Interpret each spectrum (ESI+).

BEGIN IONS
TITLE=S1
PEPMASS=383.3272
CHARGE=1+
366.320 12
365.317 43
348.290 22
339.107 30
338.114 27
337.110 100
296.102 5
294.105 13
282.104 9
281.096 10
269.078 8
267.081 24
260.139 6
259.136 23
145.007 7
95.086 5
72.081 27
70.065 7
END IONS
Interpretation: Tentative composition C22H43N2O3+. RT = 3.9 min

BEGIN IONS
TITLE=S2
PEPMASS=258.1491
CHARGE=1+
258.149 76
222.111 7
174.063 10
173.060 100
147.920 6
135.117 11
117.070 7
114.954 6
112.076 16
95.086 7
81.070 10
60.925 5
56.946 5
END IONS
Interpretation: [M+H]+ of C16H19NO2; best candidate, uncertain: Coumaperine, O=C(C=CC=Cc1ccc(O)cc1)N1CCCCC1. Estimated probability 0.62. RT = 4.0 min.
Structure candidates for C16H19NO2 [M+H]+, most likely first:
0.62 Coumaperine, O=C(C=CC=Cc1ccc(O)cc1)N1CCCCC1
0.38 none of these
Fragment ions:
258.149 = C16H20NO2+ (precursor)
173.060 = C11H9O2+ loss of C5H11N
135.117 = C10H15+
117.070 = C9H9+
112.076 = C6H10NO+
95.086 = C7H11+
81.070 = C6H9+

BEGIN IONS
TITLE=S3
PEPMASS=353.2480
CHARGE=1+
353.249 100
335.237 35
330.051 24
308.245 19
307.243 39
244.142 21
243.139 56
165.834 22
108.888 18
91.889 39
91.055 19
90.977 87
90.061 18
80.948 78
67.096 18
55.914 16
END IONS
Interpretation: Ion formula C24H33O2+; adduct and structure open. A better scan would help confirm this. RT = 4.1 min

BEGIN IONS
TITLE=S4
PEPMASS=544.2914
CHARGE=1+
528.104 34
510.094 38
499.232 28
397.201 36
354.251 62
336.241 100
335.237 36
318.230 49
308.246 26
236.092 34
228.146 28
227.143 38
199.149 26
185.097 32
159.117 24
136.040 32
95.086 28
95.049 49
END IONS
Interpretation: Small ions: 159.117 C12H15+, 95.086 C7H11+, 95.049 C6H7O+. No confident formula. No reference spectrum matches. RT = 4.2 min

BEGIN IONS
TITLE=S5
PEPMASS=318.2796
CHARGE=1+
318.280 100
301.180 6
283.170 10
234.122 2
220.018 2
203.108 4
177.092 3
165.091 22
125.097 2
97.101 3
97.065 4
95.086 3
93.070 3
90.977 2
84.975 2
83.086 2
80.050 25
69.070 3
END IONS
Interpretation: Tentative composition C21H36NO+. A better scan would help confirm this. RT = 4.3 min

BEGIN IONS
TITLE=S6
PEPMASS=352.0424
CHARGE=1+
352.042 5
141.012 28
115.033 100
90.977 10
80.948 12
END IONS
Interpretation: [M+H]+ of C14H13N3O4S2, probably Meloxicam, Cc1cnc(NC(=O)C2=C(O)c3ccccc3S(=O)(=O)N2C)s1. Likely class: Benzothiazines. Estimated probability 0.83. RT = 4.3 min.
Structure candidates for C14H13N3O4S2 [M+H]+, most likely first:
0.83 Meloxicam, Cc1cnc(NC(=O)C2=C(O)c3ccccc3S(=O)(=O)N2C)s1
0.03 CN1C(C(=O)N=c2sccn2C)=C(O)c2ccccc2S1(=O)=O (in silico)
0.14 none of these
Fragment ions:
352.042 = C14H14N3O4S2+ (precursor)
141.012 = C5H5N2OS+ (*C(=O)Nc1ncc(C)s1)
115.033 = C4H7N2S+ (*Nc1ncc(C)s1)

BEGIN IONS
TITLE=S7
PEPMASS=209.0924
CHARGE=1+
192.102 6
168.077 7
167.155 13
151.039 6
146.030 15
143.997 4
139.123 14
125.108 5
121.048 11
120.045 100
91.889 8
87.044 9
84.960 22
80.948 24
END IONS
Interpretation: Tentative composition C10H13N2O3+. This spectrum alone may not be enough to confirm it. Estimated probability 0.61. RT = 4.4 min.
Fragment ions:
151.039 = C8H7O3+ loss of C2H6N2
125.108 = C7H13N2+ loss of C3O3
120.045 = C7H6NO+ loss of C3H7NO2
87.044 = C4H7O2+

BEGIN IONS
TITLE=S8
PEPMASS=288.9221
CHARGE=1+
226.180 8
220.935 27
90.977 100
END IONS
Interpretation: Likely inorganic or metal-containing ion. Estimated probability 0.80. RT = 4.4 min

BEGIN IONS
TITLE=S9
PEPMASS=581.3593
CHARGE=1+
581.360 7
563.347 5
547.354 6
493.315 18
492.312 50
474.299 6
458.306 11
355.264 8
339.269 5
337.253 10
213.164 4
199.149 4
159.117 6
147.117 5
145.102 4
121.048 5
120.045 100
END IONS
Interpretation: Tentative composition C34H49N2O6+. Estimated probability 0.60. RT = 4.5 min.
Fragment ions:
581.360 = C34H49N2O6+ (precursor)
492.312 = C31H42NO4+ loss of C3H7NO2
458.306 = C31H40NO2+
355.264 = C24H35O2+
339.269 = C24H35O+
337.253 = C24H33O+
213.164 = C16H21+
199.149 = C15H19+
159.117 = C12H15+
147.117 = C11H15+
145.102 = C11H13+
120.045 = C7H6NO+

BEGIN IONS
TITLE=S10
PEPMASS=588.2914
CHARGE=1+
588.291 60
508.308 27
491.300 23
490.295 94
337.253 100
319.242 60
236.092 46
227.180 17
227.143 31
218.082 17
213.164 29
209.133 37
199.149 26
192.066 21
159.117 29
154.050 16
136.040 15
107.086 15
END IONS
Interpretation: Small ions: 159.117 C12H15+, 154.050 C7H8NO3+, 107.086 C8H11+. No confident formula. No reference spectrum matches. RT = 4.5 min

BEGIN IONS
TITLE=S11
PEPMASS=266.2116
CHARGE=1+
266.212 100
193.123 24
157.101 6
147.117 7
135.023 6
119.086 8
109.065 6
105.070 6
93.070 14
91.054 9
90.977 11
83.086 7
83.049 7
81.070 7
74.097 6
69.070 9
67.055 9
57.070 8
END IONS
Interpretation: Tentative composition C16H28NO2+. Estimated probability 0.59. RT = 4.5 min.
Fragment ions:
266.212 = C16H28NO2+ (precursor)
193.123 = C12H17O2+ loss of C4H11N
147.117 = C11H15+
119.086 = C9H11+
109.065 = C7H9O+
105.070 = C8H9+
93.070 = C7H9+
91.054 = C7H7+
83.086 = C6H11+
83.049 = C5H7O+
81.070 = C6H9+
74.097 = C4H12N+
69.070 = C5H9+
67.055 = C5H7+
57.070 = C4H9+

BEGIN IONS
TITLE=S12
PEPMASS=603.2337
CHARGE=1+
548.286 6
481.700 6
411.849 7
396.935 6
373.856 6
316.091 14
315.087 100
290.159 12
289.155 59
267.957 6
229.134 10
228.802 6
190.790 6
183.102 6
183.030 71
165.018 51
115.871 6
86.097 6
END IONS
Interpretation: Small ions: 86.097 C5H12N+. Ranked ion formulas (unconfirmed): C33H35N2O9+ (60% of fragment height). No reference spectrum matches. RT = 4.6 min

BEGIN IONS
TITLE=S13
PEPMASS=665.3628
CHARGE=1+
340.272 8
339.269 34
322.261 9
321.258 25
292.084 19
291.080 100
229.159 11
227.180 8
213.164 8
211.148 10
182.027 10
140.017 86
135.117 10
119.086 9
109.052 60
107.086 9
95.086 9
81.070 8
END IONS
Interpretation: Small ions: 135.117 C10H15+, 119.086 C9H11+, 107.086 C8H11+, 95.086 C7H11+, 81.070 C6H9+. No confident formula. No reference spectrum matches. RT = 4.9 min

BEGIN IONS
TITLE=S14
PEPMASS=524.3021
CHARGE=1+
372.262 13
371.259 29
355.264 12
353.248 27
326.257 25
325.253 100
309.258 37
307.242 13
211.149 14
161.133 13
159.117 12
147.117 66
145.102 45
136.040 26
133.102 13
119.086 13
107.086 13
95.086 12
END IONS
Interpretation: Small ions: 161.133 C12H17+, 159.117 C12H15+, 147.117 C11H15+, 145.102 C11H13+, 133.102 C10H13+, 119.086 C9H11+, 107.086 C8H11+, 95.086 C7H11+. Ranked ion formulas (unconfirmed): C31H42NO6+ (91% of fragment height). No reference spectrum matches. RT = 4.9 min

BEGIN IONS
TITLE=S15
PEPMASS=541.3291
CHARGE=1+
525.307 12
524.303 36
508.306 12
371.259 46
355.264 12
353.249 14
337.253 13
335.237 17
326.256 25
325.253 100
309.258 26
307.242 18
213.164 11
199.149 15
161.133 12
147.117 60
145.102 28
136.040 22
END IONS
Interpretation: Losses from the precursor: NH3 to 524.303. Small ions: 161.133 C12H17+, 147.117 C11H15+, 145.102 C11H13+. Ranked ion formulas (unconfirmed): C31H45N2O6+ (96% of fragment height). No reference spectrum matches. RT = 4.9 min

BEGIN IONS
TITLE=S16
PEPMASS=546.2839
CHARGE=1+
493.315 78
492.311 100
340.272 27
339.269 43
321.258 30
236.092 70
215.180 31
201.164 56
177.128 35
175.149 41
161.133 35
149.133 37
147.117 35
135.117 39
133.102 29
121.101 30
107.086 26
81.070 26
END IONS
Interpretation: Small ions: 161.133 C12H17+, 149.133 C11H17+, 147.117 C11H15+, 135.117 C10H15+, 133.102 C10H13+, 121.101 C9H13+, 107.086 C8H11+, 81.070 C6H9+. No confident formula. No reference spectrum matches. RT = 5.0 min

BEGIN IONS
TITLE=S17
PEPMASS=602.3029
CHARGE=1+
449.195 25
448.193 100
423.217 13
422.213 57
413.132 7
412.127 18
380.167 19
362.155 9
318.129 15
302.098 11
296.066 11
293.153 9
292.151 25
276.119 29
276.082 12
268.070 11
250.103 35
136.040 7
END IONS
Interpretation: Tentatively CNCc1cccc(NC(=O)c2c(-c3ccccc3)c(-c3ccc(F)cc3)n(CCC(O)CC(O)CC(=O)O)c2C(C)C)c1 or a related isomer (C35H40FN3O5, [M+H]+). Estimated probability 0.52. RT = 5.0 min.
Fragment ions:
448.193 = C27H27FNO4+
380.167 = C23H23FNO3+
302.098 = C20H13FNO+
292.151 = C20H19FN+
276.119 = C19H15FN+
250.103 = C17H13FN+

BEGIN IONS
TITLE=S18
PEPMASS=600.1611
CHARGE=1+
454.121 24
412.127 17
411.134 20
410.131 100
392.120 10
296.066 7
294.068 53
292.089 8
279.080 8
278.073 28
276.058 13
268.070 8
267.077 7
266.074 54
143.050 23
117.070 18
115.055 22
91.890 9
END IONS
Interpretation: Small ions: 117.070 C9H9+, 115.055 C9H7+. Ranked ion formulas (unconfirmed): C22H36NO14P2+ (97% of fragment height). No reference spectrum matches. RT = 5.0 min

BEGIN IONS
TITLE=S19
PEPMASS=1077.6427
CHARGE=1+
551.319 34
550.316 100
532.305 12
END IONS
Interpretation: Tentative composition C62H90N2NaO12+. Much of the strong signal is not assigned to this ion. RT = 5.0 min

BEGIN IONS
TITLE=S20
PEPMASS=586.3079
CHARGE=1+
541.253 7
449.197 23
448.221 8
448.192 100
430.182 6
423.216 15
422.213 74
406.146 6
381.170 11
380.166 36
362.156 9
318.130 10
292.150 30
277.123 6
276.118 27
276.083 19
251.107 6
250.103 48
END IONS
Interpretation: Ion C35H41FN3O4+, likely [M+H]+ of C35H40FN3O4; structure open. Likely class: Pyrroles. Estimated probability 0.83. RT = 5.1 min.
Fragment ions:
448.192 = C27H27FNO4+
430.182 = C27H25FNO3+
406.146 = C24H21FNO4+
362.156 = C23H21FNO2+
318.130 = C21H17FNO+
292.150 = C20H19FN+
276.118 = C19H15FN+
276.083 = C18H11FNO+
250.103 = C17H13FN+

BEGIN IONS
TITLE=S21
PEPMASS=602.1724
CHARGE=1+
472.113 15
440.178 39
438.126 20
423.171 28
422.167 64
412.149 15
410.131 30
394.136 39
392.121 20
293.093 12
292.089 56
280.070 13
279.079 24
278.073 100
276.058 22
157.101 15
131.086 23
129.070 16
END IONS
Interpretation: Small ions: 157.101 C12H13+, 131.086 C10H11+, 129.070 C10H9+. No confident formula. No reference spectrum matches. RT = 5.1 min

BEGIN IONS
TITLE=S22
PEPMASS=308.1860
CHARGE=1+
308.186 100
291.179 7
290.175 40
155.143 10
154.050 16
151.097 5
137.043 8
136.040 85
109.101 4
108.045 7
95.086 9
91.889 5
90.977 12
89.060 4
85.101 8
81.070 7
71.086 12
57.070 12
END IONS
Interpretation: [M+H]+ of C17H25NO4; best candidate, uncertain: 5-(decanoylamino)-2-hydroxybenzoic acid, CCCCCCCCCC(=O)Nc1ccc(O)c(C(=O)O)c1. Likely class: Benzene and substituted derivatives. Estimated probability 0.68. RT = 5.2 min.
Structure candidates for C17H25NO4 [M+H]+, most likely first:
0.68 5-(decanoylamino)-2-hydroxybenzoic acid, CCCCCCCCCC(=O)Nc1ccc(O)c(C(=O)O)c1
0.32 none of these
Fragment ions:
308.186 = C17H26NO4+ (precursor)
290.175 = C17H24NO3+ loss of H2O
155.143 = C10H19O+
154.050 = C7H8NO3+
151.097 = C6H15O4+
136.040 = C7H6NO2+
109.101 = C8H13+
108.045 = C6H6NO+
95.086 = C7H11+
85.101 = C6H13+
81.070 = C6H9+
71.086 = C5H11+
57.070 = C4H9+

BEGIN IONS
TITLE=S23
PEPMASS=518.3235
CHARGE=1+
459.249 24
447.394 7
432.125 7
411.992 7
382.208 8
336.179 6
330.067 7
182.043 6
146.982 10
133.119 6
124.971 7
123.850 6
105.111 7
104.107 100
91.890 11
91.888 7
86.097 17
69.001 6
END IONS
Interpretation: A weak lead: LPC 16:0, C24H50NO7P, [M+Na]+. Estimated probability 0.57. RT = 5.3 min.
Fragment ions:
459.249 = C21H41NaO7P+ loss of C3H9N
146.982 = C2H5NaO4P+
104.107 = C5H14NO+
86.097 = C5H12N+

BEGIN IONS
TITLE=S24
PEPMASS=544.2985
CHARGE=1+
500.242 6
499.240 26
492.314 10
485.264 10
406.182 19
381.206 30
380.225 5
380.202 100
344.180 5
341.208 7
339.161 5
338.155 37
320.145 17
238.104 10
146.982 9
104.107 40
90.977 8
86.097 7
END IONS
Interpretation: Small ions: 104.107 C5H14NO+, 86.097 C5H12N+. Often a marker: 104.107 (choline); isomers are possible. No confident formula. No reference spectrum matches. RT = 5.4 min

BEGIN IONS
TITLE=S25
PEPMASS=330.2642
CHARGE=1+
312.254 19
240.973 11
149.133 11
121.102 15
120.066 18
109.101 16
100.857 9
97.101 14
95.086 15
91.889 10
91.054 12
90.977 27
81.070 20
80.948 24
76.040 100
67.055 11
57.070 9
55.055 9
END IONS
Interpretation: Tentatively 3-hydroxyhexadecanoyl glycine, CCCCCCCCCCCCCC(O)CC(=O)NCC(=O)O or a related isomer (C18H35NO4, [M+H]+). Estimated probability 0.66. RT = 5.5 min.
Structure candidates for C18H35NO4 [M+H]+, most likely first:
0.66 3-hydroxyhexadecanoyl glycine, CCCCCCCCCCCCCC(O)CC(=O)NCC(=O)O
0.34 none of these
Fragment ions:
312.254 = C18H34NO3+ loss of H2O
149.133 = C11H17+
121.102 = C9H13+
120.066 = C4H10NO3+
109.101 = C8H13+
97.101 = C7H13+
95.086 = C7H11+
91.054 = C7H7+
81.070 = C6H9+
76.040 = C2H6NO2+
67.055 = C5H7+
57.070 = C4H9+
55.055 = C4H7+

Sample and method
Sample origin: Homo sapiens
Instrument: Q Exactive
Preparation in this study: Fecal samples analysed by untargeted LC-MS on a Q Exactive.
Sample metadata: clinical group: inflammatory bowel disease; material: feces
Title: IBD Stool Samples Metabolomics
Repository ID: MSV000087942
